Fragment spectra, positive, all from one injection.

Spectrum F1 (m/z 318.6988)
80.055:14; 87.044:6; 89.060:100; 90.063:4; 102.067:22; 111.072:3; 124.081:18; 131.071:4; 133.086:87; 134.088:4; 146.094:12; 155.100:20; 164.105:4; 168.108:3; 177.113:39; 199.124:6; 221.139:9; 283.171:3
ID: Low-mass fragments fit 89.060 C4H9O2+, 87.044 C4H7O2+. Possible markers: 89.060 (polyethylene glycol unit). No formula scored well. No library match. Elutes at 181 s.

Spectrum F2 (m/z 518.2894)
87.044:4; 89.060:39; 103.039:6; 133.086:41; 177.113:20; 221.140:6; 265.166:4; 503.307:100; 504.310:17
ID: Low-mass fragments fit 103.039 C4H7O3+, 89.060 C4H9O2+. Possible markers: 89.060 (polyethylene glycol unit). No formula scored well. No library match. Elutes at 169 s.

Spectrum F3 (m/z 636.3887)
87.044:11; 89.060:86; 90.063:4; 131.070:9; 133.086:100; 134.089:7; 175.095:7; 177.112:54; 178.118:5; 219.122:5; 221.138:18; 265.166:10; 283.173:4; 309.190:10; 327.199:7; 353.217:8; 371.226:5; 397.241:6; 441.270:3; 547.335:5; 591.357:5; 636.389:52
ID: Low-mass fragments fit 89.060 C4H9O2+, 87.044 C4H7O2+. Possible markers: 89.060 (polyethylene glycol unit). No formula scored well. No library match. Elutes at 181 s.

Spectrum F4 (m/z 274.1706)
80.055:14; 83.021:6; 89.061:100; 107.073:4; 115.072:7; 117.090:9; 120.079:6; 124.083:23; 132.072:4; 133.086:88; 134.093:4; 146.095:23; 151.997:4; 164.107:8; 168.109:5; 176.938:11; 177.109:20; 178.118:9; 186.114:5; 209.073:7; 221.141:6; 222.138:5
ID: No formula scored well. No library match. Elutes at 173 s.

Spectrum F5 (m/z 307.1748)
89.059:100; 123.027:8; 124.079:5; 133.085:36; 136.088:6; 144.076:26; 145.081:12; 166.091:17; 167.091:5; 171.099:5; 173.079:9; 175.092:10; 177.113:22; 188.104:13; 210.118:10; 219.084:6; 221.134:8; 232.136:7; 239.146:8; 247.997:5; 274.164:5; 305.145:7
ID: Low-mass fragments fit 144.076 C5H10N3O2+, 89.059 C4H9O2+. Possible markers: 89.059 (polyethylene glycol unit). Formula candidates: C14H27O7+ 0.26. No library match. Elutes at 176 s.

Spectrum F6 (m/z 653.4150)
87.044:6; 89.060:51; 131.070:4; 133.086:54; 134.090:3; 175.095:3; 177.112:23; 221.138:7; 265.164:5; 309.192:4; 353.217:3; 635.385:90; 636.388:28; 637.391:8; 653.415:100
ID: Low-mass fragments fit 89.060 C4H9O2+, 87.044 C4H7O2+. Possible markers: 89.060 (polyethylene glycol unit). No formula scored well. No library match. Elutes at 180 s.

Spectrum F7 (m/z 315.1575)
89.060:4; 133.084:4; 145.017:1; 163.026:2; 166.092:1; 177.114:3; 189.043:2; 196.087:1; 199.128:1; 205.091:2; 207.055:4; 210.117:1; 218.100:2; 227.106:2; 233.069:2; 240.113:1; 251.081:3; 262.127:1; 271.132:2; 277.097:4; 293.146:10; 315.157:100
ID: Best ion formula, uncertain: C19H23O4+. A better scan would help confirm this. Elutes at 177 s.

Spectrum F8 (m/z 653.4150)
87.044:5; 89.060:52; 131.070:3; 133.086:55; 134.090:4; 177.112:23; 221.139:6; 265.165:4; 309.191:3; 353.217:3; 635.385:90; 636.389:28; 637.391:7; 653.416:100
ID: Low-mass fragments fit 89.060 C4H9O2+, 87.044 C4H7O2+. Possible markers: 89.060 (polyethylene glycol unit). No formula scored well. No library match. Elutes at 179 s.

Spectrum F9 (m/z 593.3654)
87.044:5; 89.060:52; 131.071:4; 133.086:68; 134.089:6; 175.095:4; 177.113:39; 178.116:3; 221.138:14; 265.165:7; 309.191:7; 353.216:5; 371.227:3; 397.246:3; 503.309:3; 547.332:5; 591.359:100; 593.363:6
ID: Low-mass fragments fit 89.060 C4H9O2+, 87.044 C4H7O2+. Possible markers: 89.060 (polyethylene glycol unit). No formula scored well. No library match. Elutes at 177 s.

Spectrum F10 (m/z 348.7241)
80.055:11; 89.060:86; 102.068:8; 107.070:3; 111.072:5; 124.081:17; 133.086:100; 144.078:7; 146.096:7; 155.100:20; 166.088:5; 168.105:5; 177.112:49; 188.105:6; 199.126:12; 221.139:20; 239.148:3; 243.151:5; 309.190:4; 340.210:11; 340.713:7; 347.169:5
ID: Low-mass fragments fit 146.096 C10H12N+, 89.060 C4H9O2+. Possible markers: 89.060 (polyethylene glycol unit). No formula scored well. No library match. Elutes at 183 s.

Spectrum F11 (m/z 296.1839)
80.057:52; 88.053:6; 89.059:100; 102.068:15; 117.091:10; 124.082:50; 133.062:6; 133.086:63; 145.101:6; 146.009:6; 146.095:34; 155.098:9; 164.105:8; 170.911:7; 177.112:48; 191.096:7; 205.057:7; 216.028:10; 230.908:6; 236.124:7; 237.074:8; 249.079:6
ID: Low-mass fragments fit 145.101 C11H13+, 89.059 C4H9O2+. Possible markers: 89.059 (polyethylene glycol unit). No formula scored well. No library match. Elutes at 178 s.

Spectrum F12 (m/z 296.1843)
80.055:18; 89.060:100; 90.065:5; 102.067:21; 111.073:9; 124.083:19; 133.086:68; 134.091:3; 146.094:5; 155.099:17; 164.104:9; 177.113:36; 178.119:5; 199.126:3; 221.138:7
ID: Low-mass fragments fit 89.060 C4H9O2+. Possible markers: 89.060 (polyethylene glycol unit). Formula candidates: C16H26NO4+ 0.22. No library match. Elutes at 175 s.

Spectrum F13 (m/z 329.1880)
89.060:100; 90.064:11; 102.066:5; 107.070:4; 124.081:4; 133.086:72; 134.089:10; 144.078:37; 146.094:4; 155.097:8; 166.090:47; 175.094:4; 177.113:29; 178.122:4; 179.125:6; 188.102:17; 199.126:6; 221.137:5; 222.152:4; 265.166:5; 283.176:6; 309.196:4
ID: Low-mass fragments fit 102.066 C3H8N3O+, 89.060 C4H9O2+. Possible markers: 89.060 (polyethylene glycol unit). Formula candidates: C17H30O4P+ 0.09. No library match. Elutes at 180 s.

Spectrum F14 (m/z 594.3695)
87.044:11 <C4H7O2+>; 89.060:81 <C4H9O2+>; 131.070:7 <C6H11O3+>; 133.086:87; 134.089:7; 175.096:7 <C8H15O4+>; 177.112:56; 178.115:6; 221.138:16 <C10H21O5+>; 222.141:3; 265.165:10 <C12H25O6+>; 283.176:4 <C12H27O7+>; 309.190:6 <C14H29O7+>; 327.203:3; 353.215:7; 371.228:4 <C16H35O9+>; 397.246:5; 503.303:3; 547.335:6 <C24H51O13+ (CH5NO lost)>; 591.359:100; 592.363:42; 594.369:9
ID: Ion C25H56NO14+, likely [M+NH4]+ of C25H52O14; structure open. Class: Organooxygen compounds. (p = 0.89). Elutes at 175 s.
Ranked candidates for C25H52O14 [M+NH4]+: OCCOCCOCCOCCOCCOCCOCCOCCOCCOCCOCCOCCOCO (in silico): 8%; OCCOCCOCCOCCOCCOCCOCCOCCOCCOCCOCCOCC(O)CO (in silico): 5%; something else: 87%

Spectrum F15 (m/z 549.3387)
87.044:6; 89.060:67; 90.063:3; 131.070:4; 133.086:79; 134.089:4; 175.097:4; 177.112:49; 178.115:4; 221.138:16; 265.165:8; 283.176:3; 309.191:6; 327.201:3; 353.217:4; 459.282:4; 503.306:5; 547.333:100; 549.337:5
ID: Low-mass fragments fit 89.060 C4H9O2+, 87.044 C4H7O2+. Possible markers: 89.060 (polyethylene glycol unit). No formula scored well. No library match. Elutes at 171 s.

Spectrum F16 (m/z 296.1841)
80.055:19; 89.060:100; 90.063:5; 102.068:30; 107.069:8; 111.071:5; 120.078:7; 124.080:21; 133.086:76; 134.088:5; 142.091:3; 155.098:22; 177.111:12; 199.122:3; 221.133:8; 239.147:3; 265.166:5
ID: Low-mass fragments fit 89.060 C4H9O2+. Possible markers: 89.060 (polyethylene glycol unit). Formula candidates: C16H26NO4+ 0.18. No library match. Elutes at 177 s.

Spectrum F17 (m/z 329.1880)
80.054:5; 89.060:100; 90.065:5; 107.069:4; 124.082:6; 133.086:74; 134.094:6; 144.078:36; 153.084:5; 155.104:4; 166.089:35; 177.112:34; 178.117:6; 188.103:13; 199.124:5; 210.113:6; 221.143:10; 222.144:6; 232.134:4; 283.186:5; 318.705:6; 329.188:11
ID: Low-mass fragments fit 89.060 C4H9O2+. Possible markers: 89.060 (polyethylene glycol unit). No formula scored well. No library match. Elutes at 181 s.

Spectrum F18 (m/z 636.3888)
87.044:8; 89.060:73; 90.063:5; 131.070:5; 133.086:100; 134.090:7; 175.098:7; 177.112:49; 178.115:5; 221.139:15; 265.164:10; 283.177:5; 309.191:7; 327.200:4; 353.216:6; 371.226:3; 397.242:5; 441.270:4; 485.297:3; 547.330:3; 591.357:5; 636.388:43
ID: Low-mass fragments fit 89.060 C4H9O2+, 87.044 C4H7O2+. Possible markers: 89.060 (polyethylene glycol unit). No formula scored well. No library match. Elutes at 180 s.

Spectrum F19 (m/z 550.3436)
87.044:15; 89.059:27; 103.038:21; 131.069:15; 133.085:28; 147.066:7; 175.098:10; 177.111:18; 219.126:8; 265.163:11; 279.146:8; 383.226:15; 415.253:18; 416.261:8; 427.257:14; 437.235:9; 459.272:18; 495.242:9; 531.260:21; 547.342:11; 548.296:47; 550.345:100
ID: Best ion formula, uncertain: C23H52NO13+. Elutes at 170 s.

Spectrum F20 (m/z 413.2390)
87.044:100 <C4H7O2+>; 88.047:10; 89.060:24 <C4H9O2+>; 115.074:9; 131.075:5; 133.086:16; 177.113:18; 218.104:4; 219.118:8 <C17H15+>; 220.125:5; 221.140:8 <C10H21O5+>; 239.147:5; 263.149:3; 316.071:4; 318.194:4; 327.194:7; 331.206:5; 340.058:4; 362.694:4; 378.183:5; 399.288:4; 413.234:12 <C18H37O10+ precursor>
ID: Ion C18H37O10+, likely [M+H]+ of C18H36O10; structure open. (p = 0.89). Elutes at 173 s.
Ranked candidates for C18H36O10 [M+H]+: CC(=O)OCCOCCOCCOCCOCCOCCOCCOCCO (in silico): 15%; OCCOCCOCCOC=COCCOCCOCCOCCOCCO: 8%; COC(=O)CCOCCOCCOCCOCCOCCOCCOCCO: 7%; something else: 70%

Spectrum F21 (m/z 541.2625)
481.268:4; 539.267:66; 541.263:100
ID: Best ion formula, uncertain: C22H46KO12+. This ion alone may not settle the call. Elutes at 167 s.

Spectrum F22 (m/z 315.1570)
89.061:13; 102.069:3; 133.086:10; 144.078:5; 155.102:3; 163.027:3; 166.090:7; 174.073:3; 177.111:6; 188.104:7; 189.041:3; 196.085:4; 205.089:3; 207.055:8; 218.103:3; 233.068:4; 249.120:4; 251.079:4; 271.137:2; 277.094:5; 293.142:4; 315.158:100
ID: Best ion formula, uncertain: C19H23O4+. A better scan would help confirm this. Elutes at 178 s.

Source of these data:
Organism: Homo sapiens
MS platform: maXis impact HD
Preparation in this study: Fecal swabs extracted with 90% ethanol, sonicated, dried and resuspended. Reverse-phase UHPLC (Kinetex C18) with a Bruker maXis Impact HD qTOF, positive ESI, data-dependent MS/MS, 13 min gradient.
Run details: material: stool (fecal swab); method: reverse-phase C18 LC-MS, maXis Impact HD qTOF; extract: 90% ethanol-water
Dataset: American Gut Phase 1 - Metabolomics
